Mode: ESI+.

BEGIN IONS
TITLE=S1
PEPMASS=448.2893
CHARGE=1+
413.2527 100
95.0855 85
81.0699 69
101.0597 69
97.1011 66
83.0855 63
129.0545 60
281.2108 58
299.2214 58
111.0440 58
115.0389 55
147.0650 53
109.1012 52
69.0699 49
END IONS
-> Tentative composition C22H42NO8+. Estimated probability 0.57. Retention time: 6.0 min.
Assigned peaks: 413.2527 C22H37O7+ (loss of H2O + NH3); 299.2214 C17H31O4+ (loss of C5H11NO4); 281.2108 C17H29O3+ (loss of C5H13NO5); 147.0650 C6H11O4+; 129.0545 C6H9O3+; 115.0389 C5H7O3+; 111.0440 C6H7O2+; 109.1012 C8H13+; 101.0597 C5H9O2+; 97.1011 C7H13+; 95.0855 C7H11+; 83.0855 C6H11+; 81.0699 C6H9+; 69.0699 C5H9+

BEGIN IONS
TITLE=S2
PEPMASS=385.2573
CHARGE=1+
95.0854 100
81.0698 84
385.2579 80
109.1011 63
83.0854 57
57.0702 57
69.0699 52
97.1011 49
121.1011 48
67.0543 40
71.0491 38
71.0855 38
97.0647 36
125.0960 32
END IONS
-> Tentative composition C21H37O6+. This ion alone may not settle the call. Estimated probability 0.52. Retention time: 6.3 min.
Assigned peaks: 385.2579 precursor; 125.0960 C8H13O+; 121.1011 C9H13+; 109.1011 C8H13+; 97.1011 C7H13+; 97.0647 C6H9O+; 95.0854 C7H11+; 83.0854 C6H11+; 81.0698 C6H9+; 71.0855 C5H11+; 71.0491 C4H7O+; 69.0699 C5H9+; 67.0543 C5H7+; 57.0702 C4H9+

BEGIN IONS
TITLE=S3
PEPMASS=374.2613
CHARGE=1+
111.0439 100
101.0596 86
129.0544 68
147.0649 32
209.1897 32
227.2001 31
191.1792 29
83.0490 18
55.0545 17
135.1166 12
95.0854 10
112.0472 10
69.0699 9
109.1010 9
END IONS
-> Low-mass fragments fit 135.1166 C10H15+, 129.0544 C6H9O3+, 111.0439 C6H7O2+, 109.1010 C8H13+, 101.0596 C5H9O2+, 95.0854 C7H11+, 83.0490 C5H7O+, 69.0699 C5H9+, 55.0545 C4H7+. Retention time: 6.3 min.

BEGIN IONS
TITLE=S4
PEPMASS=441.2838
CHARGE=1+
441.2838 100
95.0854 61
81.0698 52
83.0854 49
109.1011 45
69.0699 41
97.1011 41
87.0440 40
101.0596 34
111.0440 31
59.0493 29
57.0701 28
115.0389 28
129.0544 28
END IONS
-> Tentative composition C24H41O7+. This ion alone may not settle the call. Estimated probability 0.77. Retention time: 6.3 min.
Assigned peaks: 441.2838 precursor; 129.0544 C6H9O3+; 115.0389 C5H7O3+; 111.0440 C6H7O2+; 109.1011 C8H13+; 101.0596 C5H9O2+; 97.1011 C7H13+; 95.0854 C7H11+; 87.0440 C4H7O2+; 83.0854 C6H11+; 81.0698 C6H9+; 69.0699 C5H9+; 59.0493 C3H7O+; 57.0701 C4H9+

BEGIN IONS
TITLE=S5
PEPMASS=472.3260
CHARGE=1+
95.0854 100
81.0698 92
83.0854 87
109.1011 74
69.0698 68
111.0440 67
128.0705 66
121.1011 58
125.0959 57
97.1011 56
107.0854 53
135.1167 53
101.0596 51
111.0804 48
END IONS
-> Tentative composition C25H46NO7+. A better scan would help confirm this. Estimated probability 0.84. Retention time: 6.3 min.
Assigned peaks: 135.1167 C10H15+; 125.0959 C8H13O+; 121.1011 C9H13+; 111.0804 C7H11O+; 111.0440 C6H7O2+; 109.1011 C8H13+; 107.0854 C8H11+; 101.0596 C5H9O2+; 97.1011 C7H13+; 95.0854 C7H11+; 83.0854 C6H11+; 81.0698 C6H9+; 69.0698 C5H9+

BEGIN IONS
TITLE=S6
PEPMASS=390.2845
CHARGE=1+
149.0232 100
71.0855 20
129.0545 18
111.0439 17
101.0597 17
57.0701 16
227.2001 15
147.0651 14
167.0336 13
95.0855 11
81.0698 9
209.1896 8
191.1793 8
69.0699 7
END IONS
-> Tentative composition C20H40NO6+. Estimated probability 0.61. Retention time: 6.4 min.
Assigned peaks: 227.2001 C14H27O2+ (loss of C6H13NO4); 209.1896 C14H25O+ (loss of C6H15NO5); 191.1793 C14H23+ (loss of C6H17NO6); 167.0336 C8H7O4+; 149.0232 C8H5O3+; 147.0651 C6H11O4+; 129.0545 C6H9O3+; 111.0439 C6H7O2+; 101.0597 C5H9O2+; 95.0855 C7H11+; 81.0698 C6H9+; 71.0855 C5H11+; 69.0699 C5H9+; 57.0701 C4H9+

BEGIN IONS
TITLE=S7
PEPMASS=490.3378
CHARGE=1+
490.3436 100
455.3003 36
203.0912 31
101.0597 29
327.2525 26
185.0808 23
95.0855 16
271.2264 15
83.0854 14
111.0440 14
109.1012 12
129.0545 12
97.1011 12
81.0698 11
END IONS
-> Mass differences fit H2O + NH3 to 455.3003. Tentative formulas, best first: C25H48NO8+ (score 0.54, explains 100%). If C25H48NO8+: main product ions: 455.3003 C25H43O7+, 327.2525 C19H35O4+, 271.2264 C16H31O3+, 203.0912 C9H15O5+, 185.0808 C9H13O4+, 129.0545 C6H9O3+, 111.0440 C6H7O2+, 109.1012 C8H13+, 101.0597 C5H9O2+, 97.1011 C7H13+, 95.0855 C7H11+, 83.0854 C6H11+, 81.0698 C6H9+. Retention time: 6.5 min.

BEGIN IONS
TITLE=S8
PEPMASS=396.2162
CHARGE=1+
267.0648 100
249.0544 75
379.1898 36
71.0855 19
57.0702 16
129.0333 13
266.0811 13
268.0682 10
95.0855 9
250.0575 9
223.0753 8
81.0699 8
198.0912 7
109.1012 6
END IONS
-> Ion C24H30NO4+, likely [M+NH4]+ of C24H26O4; structure open. Estimated probability 0.75. Retention time: 6.8 min.
Assigned peaks: 379.1898 C24H27O4+ (loss of NH3); 267.0648 C16H11O4+ (loss of C8H19N); 266.0811 C16H12NO3+ (loss of C8H18O); 223.0753 C15H11O2+ (loss of C9H19NO2); 198.0912 C13H12NO+ (loss of C11H18O3); 129.0333 C9H5O+; 109.1012 C8H13+; 95.0855 C7H11+; 81.0699 C6H9+; 71.0855 C5H11+; 57.0702 C4H9+

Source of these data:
Source given for the study: built environment
Instrument: Q Exactive
Method: C18 positive ESI Q Exactive Plus
Extract: 50% ethanol
Material: metal surface swab
Setting: office building
Surface location: stair_handrail
Title: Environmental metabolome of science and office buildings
